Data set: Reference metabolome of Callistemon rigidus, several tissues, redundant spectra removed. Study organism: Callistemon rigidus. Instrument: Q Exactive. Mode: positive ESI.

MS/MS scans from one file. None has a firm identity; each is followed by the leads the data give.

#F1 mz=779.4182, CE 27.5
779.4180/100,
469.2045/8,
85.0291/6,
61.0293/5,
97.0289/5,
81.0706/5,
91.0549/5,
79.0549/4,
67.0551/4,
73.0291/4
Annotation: Small ions: 97.0289 C5H5O2+, 91.0549 C7H7+, 85.0291 C4H5O2+, 79.0549 C6H7+, 73.0291 C3H5O2+. Often a marker: 91.0549 (benzyl or tropylium); isomers are possible.

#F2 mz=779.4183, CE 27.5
567.3141/100 [C28H48NaO10+],
779.4158/41 [C39H64NaO14+ precursor],
651.3347/29 [C32H52NaO12+],
733.4130/24 [C38H62NaO12+],
777.4037/11,
568.3173/11,
301.0889/11 [C11H18NaO8+],
439.1950/11 [C20H32NaO9+],
453.2104/10 [C21H34NaO9+],
69.0679/10
Annotation: Tentative composition C39H64NaO14+. Confidence 0.56.
Candidates for C39H64O14 [M+Na]+, with the chance of each: 0.14 Anemarrhenasaponin a2, CC1CCC2(OC1)OC1CC3C4CCC5CC(OC6OC(CO)C(O)C(O)C6OC6OC(CO)C(O)C(O)C6O)C(O)CC5(C)C4CCC3(C)C1C2C; 0.09 C=C(CCC1(O)OC2CC3C4CCC5CC(O)CC(OC6OC(C)C(O)C(O)C6O)C5(C)C4CCC3(C)C2C1C)COC1OC(CO)C(O)C(O)C1O; 0.04 CC1CCC2(OC1)OC1C(O)C3C4CCC5CC(OC6OC(CO)C(O)C(O)C6OC6OC(CO)C(O)C(O)C6O)CCC5(C)C4CCC3(C)C1C2C; 0.73 not listed

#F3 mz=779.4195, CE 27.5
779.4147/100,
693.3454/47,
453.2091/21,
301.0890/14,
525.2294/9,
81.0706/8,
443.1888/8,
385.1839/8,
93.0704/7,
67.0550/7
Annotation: Small ions: 93.0704 C7H9+, 81.0706 C6H9+.

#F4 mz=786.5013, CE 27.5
67.0551/100 [C5H7+],
335.2580/75 [C21H35O3+],
109.1015/67 [C8H13+],
81.0706/65 [C6H9+],
229.1433/65 [C12H21O4+],
93.0704/48 [C7H9+],
79.0549/42 [C6H7+],
95.0860/42 [C7H11+],
91.0548/32 [C7H7+],
489.3573/25 [C30H49O5+]
Annotation: Tentative composition C41H72NO13+. Confidence 0.56.

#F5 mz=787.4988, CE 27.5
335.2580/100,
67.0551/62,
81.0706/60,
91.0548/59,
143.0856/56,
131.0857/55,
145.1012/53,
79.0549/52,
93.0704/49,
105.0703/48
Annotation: Small ions: 145.1012 C11H13+, 143.0856 C11H11+, 131.0857 C10H11+, 105.0703 C8H9+, 93.0704 C7H9+, 91.0548 C7H7+, 81.0706 C6H9+. Often a marker: 91.0548 (benzyl or tropylium); isomers are possible.

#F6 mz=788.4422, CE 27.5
291.1953/100 [C18H27O3+],
67.0550/47 [C5H7+],
79.0549/41 [C6H7+],
81.0705/39 [C6H9+],
365.2320/38 [C21H33O5+],
591.3514/36 [C33H51O9+],
301.1644/34 [C15H25O6+],
91.0548/34 [C7H7+],
55.0551/33 [C4H7+],
93.0705/32 [C7H9+]
Annotation: Ion C39H66NO15+, likely [M+NH4]+ of C39H62O15; structure open. Confidence 0.76.

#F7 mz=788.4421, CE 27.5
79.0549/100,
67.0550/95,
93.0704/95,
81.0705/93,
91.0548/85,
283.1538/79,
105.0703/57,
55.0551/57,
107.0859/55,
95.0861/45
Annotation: Small ions: 107.0859 C8H11+, 105.0703 C8H9+, 95.0861 C7H11+, 93.0704 C7H9+, 91.0548 C7H7+, 81.0705 C6H9+, 79.0549 C6H7+. Often a marker: 91.0548 (benzyl or tropylium); isomers are possible.

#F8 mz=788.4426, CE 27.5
493.2794/100 [C27H41O8+],
81.0341/59 [C5H5O+],
211.1328/52 [C12H19O3+],
285.1695/50 [C15H25O5+],
67.0550/45 [C5H7+],
79.0549/42 [C6H7+],
81.0705/41 [C6H9+],
91.0548/41 [C7H7+],
55.0551/33 [C4H7+],
93.0704/33 [C7H9+]
Annotation: Ion C39H66NO15+, likely [M+NH4]+ of C39H62O15; structure open. Confidence 0.78.

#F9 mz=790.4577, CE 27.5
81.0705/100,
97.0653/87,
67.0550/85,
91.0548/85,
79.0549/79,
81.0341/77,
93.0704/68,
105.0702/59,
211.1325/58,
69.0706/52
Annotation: Small ions: 105.0702 C8H9+, 97.0653 C6H9O+, 93.0704 C7H9+, 91.0548 C7H7+, 81.0705 C6H9+, 81.0341 C5H5O+, 79.0549 C6H7+. Often a marker: 91.0548 (benzyl or tropylium); isomers are possible.

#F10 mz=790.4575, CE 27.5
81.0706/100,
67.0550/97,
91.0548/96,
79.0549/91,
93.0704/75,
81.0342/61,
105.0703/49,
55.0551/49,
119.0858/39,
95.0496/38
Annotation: Small ions: 119.0858 C9H11+, 105.0703 C8H9+, 95.0496 C6H7O+, 93.0704 C7H9+, 91.0548 C7H7+, 81.0706 C6H9+, 81.0342 C5H5O+. Often a marker: 91.0548 (benzyl or tropylium); isomers are possible.

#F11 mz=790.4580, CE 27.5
67.0551/100 [C5H7+],
81.0706/76 [C6H9+],
269.1748/60 [C15H25O4+],
109.1016/51 [C8H13+],
93.0705/44 [C7H9+],
79.0550/41 [C6H7+],
229.1434/38 [C12H21O4+],
593.3686/37 [C33H53O9+],
423.2741/33 [C24H39O6+],
55.0551/33 [C4H7+]
Annotation: Ion C39H68NO15+, likely [M+NH4]+ of C39H64O15; structure open. Confidence 0.77.

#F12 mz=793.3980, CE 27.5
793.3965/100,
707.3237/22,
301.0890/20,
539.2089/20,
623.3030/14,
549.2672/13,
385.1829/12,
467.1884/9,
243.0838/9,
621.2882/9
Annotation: No annotation.

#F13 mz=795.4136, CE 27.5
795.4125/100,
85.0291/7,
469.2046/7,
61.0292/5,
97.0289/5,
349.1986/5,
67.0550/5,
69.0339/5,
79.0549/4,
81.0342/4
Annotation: Small ions: 97.0289 C5H5O2+, 85.0291 C4H5O2+, 81.0342 C5H5O+, 79.0549 C6H7+, 69.0339 C4H5O+.

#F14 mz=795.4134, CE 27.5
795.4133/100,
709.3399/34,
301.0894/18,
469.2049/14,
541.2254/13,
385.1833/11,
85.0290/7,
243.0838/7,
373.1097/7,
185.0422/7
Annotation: Small ions: 85.0290 C4H5O2+.

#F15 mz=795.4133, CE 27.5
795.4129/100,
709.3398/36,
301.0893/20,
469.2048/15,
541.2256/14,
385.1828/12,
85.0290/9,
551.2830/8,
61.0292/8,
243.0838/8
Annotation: Small ions: 85.0290 C4H5O2+.

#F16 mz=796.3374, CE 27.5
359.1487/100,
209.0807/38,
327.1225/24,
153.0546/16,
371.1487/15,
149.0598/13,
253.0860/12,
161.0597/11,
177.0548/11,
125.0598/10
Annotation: Small ions: 153.0546 C8H9O3+, 125.0598 C7H9O2+.

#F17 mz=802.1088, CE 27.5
277.0340/100 [C13H9O7+],
303.0132/36,
259.0236/34 [C13H7O6+],
231.0287/20 [C12H7O5+],
187.0389/5 [C11H7O3+],
278.0376/5,
215.0338/5 [C12H7O4+]
Annotation: [M+NH4]+ of C34H24O22; a weak lead is Pedunculagin, O=C1OCC2OC(O)C3OC(=O)c4cc(O)c(O)c(O)c4-c4c(cc(O)c(O)c4O)C(=O)OC3C2OC(=O)c2cc(O)c(O)c(O)c2-c2c1cc(O)c(O)c2O or something close to it. Confidence 0.53.
Candidates for C34H24O22 [M+NH4]+, with the chance of each: 0.18 Pedunculagin, O=C1OCC2OC(O)C3OC(=O)c4cc(O)c(O)c(O)c4-c4c(cc(O)c(O)c4O)C(=O)OC3C2OC(=O)c2cc(O)c(O)c(O)c2-c2c1cc(O)c(O)c2O; 0.82 not listed

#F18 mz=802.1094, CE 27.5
345.0241/100 [C16H9O9+],
277.0343/51 [C13H9O7+],
303.0136/42,
259.0238/24 [C13H7O6+],
301.0343/20 [C15H9O7+],
299.0186/20,
231.0290/16 [C12H7O5+],
289.0343/15 [C14H9O7+],
273.0398/9 [C14H9O6+],
243.0288/9 [C13H7O5+]
Annotation: [M+NH4]+ of C34H24O22; a weak lead is Casuariin, O=C1OCC(O)C(C2OC(=O)c3cc(O)c(O)c(O)c3-c3c(O)c(O)c(O)c4c3C(=O)OC2C4O)OC(=O)c2cc(O)c(O)c(O)c2-c2c1cc(O)c(O)c2O or something close to it. Confidence 0.52.

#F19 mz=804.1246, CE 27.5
153.0182/100 [C7H5O4+],
277.0341/78 [C13H9O7+],
259.0237/22 [C13H7O6+],
303.0133/14,
231.0288/13 [C12H7O5+],
143.0339/7 [C6H7O4+],
79.0185/7 [C5H3O+]
Annotation: [M+NH4]+ of C34H26O22; a weak lead is O=C(OC1OC2COC(=O)c3cc(O)c(O)c(O)c3-c3c(cc(O)c(O)c3O)C(=O)OC(C2O)C1OC(=O)c1cc(O)c(O)c(O)c1)c1cc(O)c(O)c(O)c1 or something close to it. Confidence 0.52.

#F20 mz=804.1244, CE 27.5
153.0182/100 [C7H5O4+],
277.0341/73 [C13H9O7+],
259.0237/20 [C13H7O6+],
303.0133/16,
231.0287/11 [C12H7O5+],
143.0339/7 [C6H7O4+],
79.0185/7 [C5H3O+]
Annotation: [M+NH4]+ of C34H26O22; a weak lead is O=C(OC1OC2COC(=O)c3cc(O)c(O)c(O)c3-c3c(cc(O)c(O)c3O)C(=O)OC(C2O)C1OC(=O)c1cc(O)c(O)c(O)c1)c1cc(O)c(O)c(O)c1 or something close to it. Confidence 0.52.

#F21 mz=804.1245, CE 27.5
277.0342/100 [C13H9O7+],
153.0183/86 [C7H5O4+],
303.0135/36,
259.0238/31 [C13H7O6+],
231.0288/17 [C12H7O5+],
447.0557/16 [C20H15O12+],
127.0392/16 [C6H7O3+],
109.0287/7 [C6H5O2+],
97.0290/6 [C5H5O2+],
81.0342/6 [C5H5O+]
Annotation: [M+NH4]+ of C34H26O22; a weak lead is O=C(OC1OC2COC(=O)c3cc(O)c(O)c(O)c3-c3c(cc(O)c(O)c3O)C(=O)OC(C2O)C1OC(=O)c1cc(O)c(O)c(O)c1)c1cc(O)c(O)c(O)c1 or something close to it. Likely class: Tannins. Confidence 0.51.

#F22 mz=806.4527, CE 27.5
67.0550/100 [C5H7+],
81.0705/70 [C6H9+],
79.0549/68 [C6H7+],
91.0548/61 [C7H7+],
69.0707/61 [C5H9+],
93.0704/52 [C7H9+],
109.1015/42 [C8H13+],
95.0860/41 [C7H11+],
105.0703/41 [C8H9+],
349.2370/40 [C21H33O4+]
Annotation: Tentative composition C39H68NO16+. Confidence 0.77.

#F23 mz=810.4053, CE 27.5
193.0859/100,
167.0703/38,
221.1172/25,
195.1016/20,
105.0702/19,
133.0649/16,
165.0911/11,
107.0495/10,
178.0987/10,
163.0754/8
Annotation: Small ions: 107.0495 C7H7O+, 105.0702 C8H9+.

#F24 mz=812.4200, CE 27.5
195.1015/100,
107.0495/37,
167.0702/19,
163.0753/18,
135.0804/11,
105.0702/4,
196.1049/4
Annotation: Small ions: 135.0804 C9H11O+, 107.0495 C7H7O+.

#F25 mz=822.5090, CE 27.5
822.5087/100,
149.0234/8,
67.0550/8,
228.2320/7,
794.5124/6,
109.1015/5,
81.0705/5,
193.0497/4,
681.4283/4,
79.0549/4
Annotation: Small ions: 109.1015 C8H13+, 81.0705 C6H9+, 79.0549 C6H7+.

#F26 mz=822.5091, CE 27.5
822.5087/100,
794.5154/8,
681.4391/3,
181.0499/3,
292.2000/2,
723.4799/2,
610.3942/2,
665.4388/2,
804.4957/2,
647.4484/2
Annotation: Precursor loses CO to 794.5154.

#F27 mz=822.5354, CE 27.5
291.1954/100 [C18H27O3+],
335.2579/90 [C21H35O3+],
625.4457/77 [C39H61O6+],
67.0550/58 [C5H7+],
79.0549/48 [C6H7+],
81.0706/48 [C6H9+],
93.0704/45 [C7H9+],
365.2323/44 [C21H33O5+],
95.0861/36 [C7H11+],
69.0707/33 [C5H9+]
Annotation: Ion C45H76NO12+, likely [M+NH4]+ of C45H72O12; structure open. Confidence 0.74.

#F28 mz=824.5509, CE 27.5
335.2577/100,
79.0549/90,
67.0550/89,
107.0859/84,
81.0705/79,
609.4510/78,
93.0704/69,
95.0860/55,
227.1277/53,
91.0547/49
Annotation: Small ions: 107.0859 C8H11+, 95.0860 C7H11+, 93.0704 C7H9+, 91.0547 C7H7+, 81.0705 C6H9+, 79.0549 C6H7+. Often a marker: 91.0547 (benzyl or tropylium); isomers are possible.

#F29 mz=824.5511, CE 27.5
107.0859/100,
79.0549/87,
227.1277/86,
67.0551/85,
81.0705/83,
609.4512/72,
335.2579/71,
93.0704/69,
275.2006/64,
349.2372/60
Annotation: Small ions: 107.0859 C8H11+, 93.0704 C7H9+, 81.0705 C6H9+, 79.0549 C6H7+.

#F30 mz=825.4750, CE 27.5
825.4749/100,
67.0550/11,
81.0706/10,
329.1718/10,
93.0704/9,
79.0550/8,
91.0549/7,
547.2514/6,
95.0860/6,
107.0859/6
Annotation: Small ions: 107.0859 C8H11+, 95.0860 C7H11+, 93.0704 C7H9+, 91.0549 C7H7+, 81.0706 C6H9+. Often a marker: 91.0549 (benzyl or tropylium); isomers are possible.

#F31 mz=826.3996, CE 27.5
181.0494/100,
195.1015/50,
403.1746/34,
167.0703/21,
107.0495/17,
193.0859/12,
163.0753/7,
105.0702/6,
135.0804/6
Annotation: Small ions: 135.0804 C9H11O+, 107.0495 C7H7O+, 105.0702 C8H9+.

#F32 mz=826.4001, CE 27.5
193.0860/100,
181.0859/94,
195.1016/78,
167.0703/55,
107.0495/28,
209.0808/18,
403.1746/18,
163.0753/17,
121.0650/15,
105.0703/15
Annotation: Small ions: 121.0650 C8H9O+, 107.0495 C7H7O+, 105.0703 C8H9+.

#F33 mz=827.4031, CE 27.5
827.4027/100 [C39H64NaO17+ precursor],
453.2094/18 [C21H34NaO9+],
615.2614/15 [C27H44NaO14+],
61.0293/8 [C2H5O2+],
85.0290/8 [C4H5O2+],
81.0706/8 [C6H9+],
97.0289/8 [C5H5O2+],
405.1368/6 [C15H26NaO11+],
93.0704/6 [C7H9+],
73.0292/5 [C3H5O2+]
Annotation: Tentative composition C39H64NaO17+. Confidence 0.61.

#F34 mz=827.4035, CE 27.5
827.4034/100 [C39H64NaO17+ precursor],
453.2101/12 [C21H34NaO9+],
615.2626/11 [C27H44NaO14+],
85.0291/8 [C4H5O2+],
97.0289/7 [C5H5O2+],
61.0293/7 [C2H5O2+],
81.0706/6 [C6H9+],
67.0550/5 [C5H7+],
405.1370/5 [C15H26NaO11+],
73.0292/4 [C3H5O2+]
Annotation: Tentative composition C39H64NaO17+. Confidence 0.61.
